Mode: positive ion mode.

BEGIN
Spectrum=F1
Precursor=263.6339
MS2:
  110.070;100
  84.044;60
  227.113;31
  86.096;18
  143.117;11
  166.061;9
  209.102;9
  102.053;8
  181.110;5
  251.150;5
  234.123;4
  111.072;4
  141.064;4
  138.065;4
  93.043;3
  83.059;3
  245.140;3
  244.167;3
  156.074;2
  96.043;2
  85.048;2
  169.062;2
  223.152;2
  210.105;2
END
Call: Unknown. Retention 88 s.

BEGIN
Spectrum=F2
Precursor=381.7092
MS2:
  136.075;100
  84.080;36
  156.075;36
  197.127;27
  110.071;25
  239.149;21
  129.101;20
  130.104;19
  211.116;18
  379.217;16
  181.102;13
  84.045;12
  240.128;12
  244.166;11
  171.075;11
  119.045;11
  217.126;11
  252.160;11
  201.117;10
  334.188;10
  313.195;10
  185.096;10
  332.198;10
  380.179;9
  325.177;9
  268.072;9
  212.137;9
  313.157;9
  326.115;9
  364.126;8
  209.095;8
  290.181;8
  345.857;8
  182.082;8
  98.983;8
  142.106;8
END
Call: Low-mass fragments fit 110.071 C5H8N3+, 84.080 C5H10N+, 84.045 C4H6NO+. Retention 87 s.

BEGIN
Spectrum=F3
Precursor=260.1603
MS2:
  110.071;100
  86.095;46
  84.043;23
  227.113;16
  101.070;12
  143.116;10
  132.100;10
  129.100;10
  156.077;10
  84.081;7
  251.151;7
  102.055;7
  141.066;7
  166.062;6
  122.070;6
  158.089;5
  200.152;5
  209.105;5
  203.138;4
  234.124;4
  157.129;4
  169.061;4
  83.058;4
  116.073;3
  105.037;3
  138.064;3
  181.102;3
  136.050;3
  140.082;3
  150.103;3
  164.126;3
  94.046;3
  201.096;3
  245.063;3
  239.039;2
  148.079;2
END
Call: C11H22N3O4+; most likely C11H21N3O4 as [M+H]+. No structure assigned. Confidence 0.79. Retention 92 s.
Assigned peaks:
  84.043: C4H6NO+
  84.081: C5H10N+
  101.070: C4H9N2O+
  102.055: C4H8NO2+
  110.071: C5H8N3+
  141.066: C6H9N2O2+
  156.077: C6H10N3O2+
  203.138: C9H19N2O3+ (loss of C2H3NO)

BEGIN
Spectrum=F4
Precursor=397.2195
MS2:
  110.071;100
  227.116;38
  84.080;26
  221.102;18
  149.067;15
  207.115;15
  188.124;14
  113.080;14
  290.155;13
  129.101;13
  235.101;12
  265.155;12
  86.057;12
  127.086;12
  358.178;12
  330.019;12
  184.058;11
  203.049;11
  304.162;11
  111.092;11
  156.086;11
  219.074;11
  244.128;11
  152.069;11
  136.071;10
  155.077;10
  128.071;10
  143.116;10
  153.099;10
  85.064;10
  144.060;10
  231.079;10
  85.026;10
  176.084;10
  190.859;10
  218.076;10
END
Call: Tentative composition C17H29N6O5+. Confidence 0.55. Retention 91 s.
Assigned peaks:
  85.064: C5H9O+
  110.071: C5H8N3+
  111.092: C6H11N2+
  127.086: C6H11N2O+
  128.071: C6H10NO2+
  136.071: C3H10N3O3+
  152.069: C6H8N4O+•
  219.074: C9H9N5O2+•
  227.116: C11H17NO4+•
  244.128: C10H18N3O4+
  265.155: C14H21N2O3+
  304.162: C11H22N5O5+ (loss of C6H7N)

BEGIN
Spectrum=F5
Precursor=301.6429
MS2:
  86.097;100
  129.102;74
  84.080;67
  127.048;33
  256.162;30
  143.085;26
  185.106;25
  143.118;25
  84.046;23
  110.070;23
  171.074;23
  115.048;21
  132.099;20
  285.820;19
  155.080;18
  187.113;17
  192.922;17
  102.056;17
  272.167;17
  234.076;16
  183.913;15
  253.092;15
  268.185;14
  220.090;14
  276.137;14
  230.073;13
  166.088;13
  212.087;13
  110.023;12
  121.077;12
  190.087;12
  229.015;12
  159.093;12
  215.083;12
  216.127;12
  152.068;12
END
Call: Low-mass fragments fit 86.097 C5H12N+, 84.080 C5H10N+. Retention 90 s.

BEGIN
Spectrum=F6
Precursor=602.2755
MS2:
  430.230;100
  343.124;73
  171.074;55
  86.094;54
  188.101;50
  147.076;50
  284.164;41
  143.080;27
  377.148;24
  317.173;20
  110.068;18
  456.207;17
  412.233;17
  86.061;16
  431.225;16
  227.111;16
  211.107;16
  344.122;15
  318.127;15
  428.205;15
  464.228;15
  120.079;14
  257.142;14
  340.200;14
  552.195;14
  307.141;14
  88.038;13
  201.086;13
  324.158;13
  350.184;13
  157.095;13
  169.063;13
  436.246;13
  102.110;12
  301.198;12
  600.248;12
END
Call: Low-mass fragments fit 147.076 C5H11N2O3+, 86.061 C4H8NO+. Retention 89 s.

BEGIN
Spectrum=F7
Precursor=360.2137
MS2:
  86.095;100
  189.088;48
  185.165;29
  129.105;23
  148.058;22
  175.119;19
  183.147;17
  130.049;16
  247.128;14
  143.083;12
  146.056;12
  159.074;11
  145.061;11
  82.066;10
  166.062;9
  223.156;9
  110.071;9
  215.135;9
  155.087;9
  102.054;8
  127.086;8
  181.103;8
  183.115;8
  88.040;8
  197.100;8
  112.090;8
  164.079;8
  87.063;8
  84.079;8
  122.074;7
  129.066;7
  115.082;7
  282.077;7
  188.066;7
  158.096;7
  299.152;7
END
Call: C16H30N3O6+; most likely C16H29N3O6 as [M+H]+. No structure assigned. Retention 86 s.

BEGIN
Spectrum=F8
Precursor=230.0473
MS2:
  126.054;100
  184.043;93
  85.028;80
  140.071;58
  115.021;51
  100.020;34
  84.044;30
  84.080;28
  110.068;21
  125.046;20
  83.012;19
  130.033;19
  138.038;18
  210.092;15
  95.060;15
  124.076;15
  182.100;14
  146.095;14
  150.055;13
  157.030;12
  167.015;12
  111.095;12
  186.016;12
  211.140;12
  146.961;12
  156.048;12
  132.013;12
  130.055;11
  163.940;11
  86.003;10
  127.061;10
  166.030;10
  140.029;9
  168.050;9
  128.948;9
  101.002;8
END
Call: C9H12NO4S+; most likely C9H11NO4S as [M+H]+. No structure assigned. Class: Carboxylic acids and derivatives. Confidence 0.70. Retention 84 s.
Assigned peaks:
  83.012: C4H3O2+
  84.044: C4H6NO+
  85.028: C4H5O2+
  115.021: C5H7OS+
  124.076: C7H10NO+
  126.054: C6H8NO2+
  130.033: C5H8NOS+
  138.038: C7H8NS+ (loss of C2H4O4)
  140.071: C7H10NO2+ (loss of C2H2O2S)
  146.961: C3HNO4S+•
  150.055: C8H8NO2+ (loss of CH4O2S)
  156.048: C7H10NOS+ (loss of C2H2O3)
  184.043: C8H10NO2S+ (loss of CH2O2)

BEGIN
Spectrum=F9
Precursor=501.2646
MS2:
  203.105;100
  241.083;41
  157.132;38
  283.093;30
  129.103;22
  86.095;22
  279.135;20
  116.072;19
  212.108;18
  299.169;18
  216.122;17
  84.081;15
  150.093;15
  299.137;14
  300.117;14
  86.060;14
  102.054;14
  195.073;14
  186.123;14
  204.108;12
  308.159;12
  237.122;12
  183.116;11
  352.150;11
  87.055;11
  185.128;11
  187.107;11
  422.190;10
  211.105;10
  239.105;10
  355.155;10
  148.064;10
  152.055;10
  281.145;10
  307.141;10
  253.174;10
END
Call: Tentative composition C21H37N6O8+. This scan alone may not settle the call. Confidence 0.66. Retention 83 s.
Assigned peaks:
  84.081: C5H10N+
  86.060: C4H8NO+
  87.055: C3H7N2O+
  129.103: C6H13N2O+
  152.055: C4H10NO5+
  183.116: C14H15+
  185.128: C9H17N2O2+
  186.123: C8H16N3O2+
  195.073: C4H11N4O5+
  203.105: C9H11N6+
  212.108: C14H14NO+
  241.083: C11H9N6O+
  279.135: C14H19N2O4+
  281.145: C9H21N4O6+
  283.093: C12H15N2O6+
  299.137: C14H21NO6+•
  299.169: C12H27O8+
  300.117: C7H18N5O8+
  352.150: C16H22N3O6+
  355.155: C10H23N6O8+

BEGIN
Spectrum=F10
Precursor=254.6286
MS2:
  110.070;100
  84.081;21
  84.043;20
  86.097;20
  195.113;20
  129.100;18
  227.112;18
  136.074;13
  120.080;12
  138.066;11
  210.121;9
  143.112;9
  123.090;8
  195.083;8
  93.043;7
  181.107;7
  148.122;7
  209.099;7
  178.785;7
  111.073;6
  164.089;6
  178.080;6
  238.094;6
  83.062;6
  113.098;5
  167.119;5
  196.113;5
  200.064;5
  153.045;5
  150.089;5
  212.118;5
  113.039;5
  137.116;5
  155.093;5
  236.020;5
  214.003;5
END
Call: No annotation. Retention 86 s.

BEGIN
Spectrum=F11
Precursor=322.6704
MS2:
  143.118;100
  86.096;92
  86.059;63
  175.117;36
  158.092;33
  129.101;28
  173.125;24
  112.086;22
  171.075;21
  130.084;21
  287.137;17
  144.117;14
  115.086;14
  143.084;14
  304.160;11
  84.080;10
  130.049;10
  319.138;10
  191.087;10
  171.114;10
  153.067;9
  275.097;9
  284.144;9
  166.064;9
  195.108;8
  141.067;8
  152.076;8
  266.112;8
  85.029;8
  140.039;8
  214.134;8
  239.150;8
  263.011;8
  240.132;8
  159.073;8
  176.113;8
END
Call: Low-mass fragments fit 115.086 C5H11N2O+, 86.096 C5H12N+, 86.059 C4H8NO+, 85.029 C4H5O2+, 84.080 C5H10N+. Retention 82 s.

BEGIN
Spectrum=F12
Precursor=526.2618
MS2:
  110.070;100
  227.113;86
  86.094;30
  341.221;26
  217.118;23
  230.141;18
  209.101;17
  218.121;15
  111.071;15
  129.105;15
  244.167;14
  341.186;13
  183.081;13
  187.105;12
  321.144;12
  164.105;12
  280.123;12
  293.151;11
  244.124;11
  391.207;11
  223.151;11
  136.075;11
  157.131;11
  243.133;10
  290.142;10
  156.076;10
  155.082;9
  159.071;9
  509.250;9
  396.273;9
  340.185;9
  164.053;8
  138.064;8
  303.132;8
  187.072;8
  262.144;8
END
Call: C22H36N7O8+; most likely C22H35N7O8 as [M+H]+. No structure assigned. Class: Polypeptides. This scan alone may not settle the call. Confidence 0.91. Retention 84 s.
Assigned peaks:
  110.070: C5H8N3+
  136.075: C8H10NO+
  155.082: C7H11N2O2+
  156.076: C6H10N3O2+
  164.105: C8H12N4+•
  183.081: C13H11O+
  209.101: C8H17O6+
  217.118: C9H17N2O4+
  223.151: C6H19N6O3+
  230.141: C12H16N5+
  244.124: C5H18N5O6+
  262.144: C15H20NO3+
  293.151: C15H21N2O4+
  321.144: C16H21N2O5+
  396.273: C18H34N7O3+
Structure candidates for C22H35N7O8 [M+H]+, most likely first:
  CCC(C)C(NC(=O)CNC(=O)C(N)CCC(=O)O)C(=O)NC(Cc1cnc[nH]1)C(=O)NC(C)C(=O)O (in silico): 12%
  CC(C)CC(NC(=O)CNC(=O)C(N)CCC(=O)O)C(=O)NC(Cc1cnc[nH]1)C(=O)NC(C)C(=O)O: 7%
  none of these: 81%

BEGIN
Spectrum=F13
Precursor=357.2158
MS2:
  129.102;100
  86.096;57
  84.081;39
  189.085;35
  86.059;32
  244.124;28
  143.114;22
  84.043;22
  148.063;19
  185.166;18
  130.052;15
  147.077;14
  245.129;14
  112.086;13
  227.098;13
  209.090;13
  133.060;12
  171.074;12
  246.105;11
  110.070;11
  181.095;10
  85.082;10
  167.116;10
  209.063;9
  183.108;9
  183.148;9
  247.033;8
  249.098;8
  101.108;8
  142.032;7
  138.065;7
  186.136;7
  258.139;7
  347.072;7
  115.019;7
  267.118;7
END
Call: Tentatively Ile-Pro-Gln, CCC(C)C(N)C(=O)N1CCCC1C(=O)NC(CCC(N)=O)C(=O)O or a related isomer (C16H28N4O5, [M+H]+). This scan alone may not settle the call. Confidence 0.51. Retention 85 s.
Assigned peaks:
  84.081: C5H10N+
  86.059: C4H8NO+
  86.096: C5H12N+
  101.108: C5H13N2+
  112.086: C5H10N3+
  129.102: C6H13N2O+
  130.052: C8H6N2+•
  133.060: C4H9N2O3+
  147.077: C5H11N2O3+
  148.063: C8H8N2O+•
Structure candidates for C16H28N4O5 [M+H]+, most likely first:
  Ile-Pro-Gln, CCC(C)C(N)C(=O)N1CCCC1C(=O)NC(CCC(N)=O)C(=O)O: 28%
  Leu-Pro-Gln, CC(C)CC(N)C(=O)N1CCCC1C(=O)NC(CCC(N)=O)C(=O)O: 14%
  none of these: 58%

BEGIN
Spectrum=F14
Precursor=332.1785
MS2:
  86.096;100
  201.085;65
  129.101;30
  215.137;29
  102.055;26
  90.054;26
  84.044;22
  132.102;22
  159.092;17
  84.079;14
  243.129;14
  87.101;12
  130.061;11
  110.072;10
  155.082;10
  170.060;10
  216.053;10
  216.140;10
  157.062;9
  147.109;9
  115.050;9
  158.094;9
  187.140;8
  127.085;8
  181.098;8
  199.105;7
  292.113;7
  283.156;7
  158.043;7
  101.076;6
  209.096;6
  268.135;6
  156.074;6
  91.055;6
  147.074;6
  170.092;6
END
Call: Low-mass fragments fit 115.050 C4H7N2O2+, 102.055 C4H8NO2+, 86.096 C5H12N+, 84.044 C4H6NO+. Retention 86 s.

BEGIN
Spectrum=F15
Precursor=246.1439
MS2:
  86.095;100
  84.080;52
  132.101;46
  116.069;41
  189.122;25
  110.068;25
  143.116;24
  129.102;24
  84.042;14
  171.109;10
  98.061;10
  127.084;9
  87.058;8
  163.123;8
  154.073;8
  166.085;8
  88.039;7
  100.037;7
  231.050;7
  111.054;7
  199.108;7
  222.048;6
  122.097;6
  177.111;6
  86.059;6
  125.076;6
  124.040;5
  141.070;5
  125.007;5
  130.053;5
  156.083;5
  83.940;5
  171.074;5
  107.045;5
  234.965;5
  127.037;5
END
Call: Tentative composition C10H20N3O4+. Retention 85 s.

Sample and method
Organism: Cutibacterium acnes
Mass spectrometer: maXis
Extract: methanol
Medium: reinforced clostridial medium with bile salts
Material: bacterial culture
Method: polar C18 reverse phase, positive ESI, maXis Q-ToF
Strain: Propionibacterium acnes HL072PA1
Time: 72 h anaerobic incubation
Title: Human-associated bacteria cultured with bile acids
